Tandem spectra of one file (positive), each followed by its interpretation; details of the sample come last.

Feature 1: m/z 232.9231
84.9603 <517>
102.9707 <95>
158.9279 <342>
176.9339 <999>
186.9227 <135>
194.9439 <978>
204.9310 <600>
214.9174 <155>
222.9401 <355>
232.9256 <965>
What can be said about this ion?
Likely inorganic or metal-containing ion. Retention 32 s.

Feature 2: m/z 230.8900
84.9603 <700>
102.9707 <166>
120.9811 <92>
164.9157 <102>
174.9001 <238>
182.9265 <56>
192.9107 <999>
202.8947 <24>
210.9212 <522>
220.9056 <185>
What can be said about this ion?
Likely inorganic or metal-containing ion. Retention 33 s.

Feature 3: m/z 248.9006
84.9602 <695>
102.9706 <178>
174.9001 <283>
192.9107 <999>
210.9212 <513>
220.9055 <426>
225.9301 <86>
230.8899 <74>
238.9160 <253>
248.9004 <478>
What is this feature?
Likely inorganic or metal-containing ion. Retention 33 s.

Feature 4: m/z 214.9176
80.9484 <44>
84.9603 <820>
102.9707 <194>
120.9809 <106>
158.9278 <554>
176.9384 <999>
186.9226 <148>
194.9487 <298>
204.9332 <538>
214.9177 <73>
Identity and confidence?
Likely inorganic or metal-containing ion. Retention 34 s.

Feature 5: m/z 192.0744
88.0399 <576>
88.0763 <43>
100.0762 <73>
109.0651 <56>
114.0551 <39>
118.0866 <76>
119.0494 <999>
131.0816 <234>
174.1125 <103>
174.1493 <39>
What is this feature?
Low-mass fragments fit 131.0816 C5H11N2O2+, 118.0866 C5H12NO2+, 100.0762 C5H10NO+, 88.0399 C3H6NO2+. Retention 35 s.

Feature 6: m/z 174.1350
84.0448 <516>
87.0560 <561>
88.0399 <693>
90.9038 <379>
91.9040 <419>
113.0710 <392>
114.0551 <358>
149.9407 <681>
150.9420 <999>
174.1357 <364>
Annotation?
Ion formula probably C6H16N5O+. The call may need more than this one scan. Retention 36 s.

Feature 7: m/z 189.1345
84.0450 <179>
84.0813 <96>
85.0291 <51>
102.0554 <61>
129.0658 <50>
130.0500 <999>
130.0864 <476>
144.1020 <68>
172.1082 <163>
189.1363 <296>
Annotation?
Ion formula probably C7H17N4O2+. Retention 36 s.

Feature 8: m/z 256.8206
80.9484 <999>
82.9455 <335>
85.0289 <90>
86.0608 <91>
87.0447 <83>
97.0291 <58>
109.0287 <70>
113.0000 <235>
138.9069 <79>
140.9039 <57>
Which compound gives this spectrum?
Likely inorganic or metal-containing ion. This scan alone may not settle the call. Retention 37 s.

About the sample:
Source given for the study: environmental samples
Acquired on: Q Exactive
Preparation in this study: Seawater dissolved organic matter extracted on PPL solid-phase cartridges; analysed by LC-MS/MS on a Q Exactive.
Extract: PPL solid phase extraction
Setting: coastal survey (MBHUI)
Material: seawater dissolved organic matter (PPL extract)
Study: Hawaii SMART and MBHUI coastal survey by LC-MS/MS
Tags: DOM, Hawaii, Non-targeted LC-MS/MS
MassIVE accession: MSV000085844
